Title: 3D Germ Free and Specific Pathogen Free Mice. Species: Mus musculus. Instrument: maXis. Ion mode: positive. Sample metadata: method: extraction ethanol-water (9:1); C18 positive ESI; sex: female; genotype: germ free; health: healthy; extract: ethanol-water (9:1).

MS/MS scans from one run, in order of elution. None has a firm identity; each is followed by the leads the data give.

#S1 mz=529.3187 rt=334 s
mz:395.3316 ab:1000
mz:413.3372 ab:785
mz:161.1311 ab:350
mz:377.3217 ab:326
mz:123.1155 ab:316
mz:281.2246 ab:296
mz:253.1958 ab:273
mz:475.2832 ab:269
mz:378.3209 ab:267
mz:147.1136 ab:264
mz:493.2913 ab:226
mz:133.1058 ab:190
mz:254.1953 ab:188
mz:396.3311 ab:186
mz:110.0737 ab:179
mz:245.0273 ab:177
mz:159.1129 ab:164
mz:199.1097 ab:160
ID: Ion formula probably C28H49O7S+. Another ion of the same compound would help confirm this.

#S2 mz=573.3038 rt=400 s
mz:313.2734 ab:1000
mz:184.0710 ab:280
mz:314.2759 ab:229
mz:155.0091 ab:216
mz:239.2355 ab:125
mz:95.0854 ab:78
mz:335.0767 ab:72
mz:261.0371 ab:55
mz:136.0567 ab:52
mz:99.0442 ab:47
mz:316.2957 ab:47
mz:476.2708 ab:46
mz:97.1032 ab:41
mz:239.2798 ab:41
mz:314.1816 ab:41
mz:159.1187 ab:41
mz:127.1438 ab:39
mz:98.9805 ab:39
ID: Tentatively the lipid LPI 16:0 (C25H49O12P, [M+H]+). This scan alone may not settle the call. Confidence 0.66.
Fragment ions: 95.0854 = C7H11+ | 99.0442 = C5H7O2+ | 239.2355 = C16H31O+ | 261.0371 = C6H14O9P+ | 313.2734 = C19H37O3+

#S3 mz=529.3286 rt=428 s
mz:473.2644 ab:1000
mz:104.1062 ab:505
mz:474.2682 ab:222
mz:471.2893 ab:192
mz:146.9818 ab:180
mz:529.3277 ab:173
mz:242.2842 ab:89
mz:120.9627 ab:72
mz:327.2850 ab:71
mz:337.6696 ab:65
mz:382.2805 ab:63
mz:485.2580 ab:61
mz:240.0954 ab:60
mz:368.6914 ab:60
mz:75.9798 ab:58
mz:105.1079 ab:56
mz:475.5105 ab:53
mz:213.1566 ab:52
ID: Losses from the precursor: C4H8 to 473.2644. Fragments with one fitting formula: 104.1062 C5H14NO+. Possible markers: 104.1062 (choline).
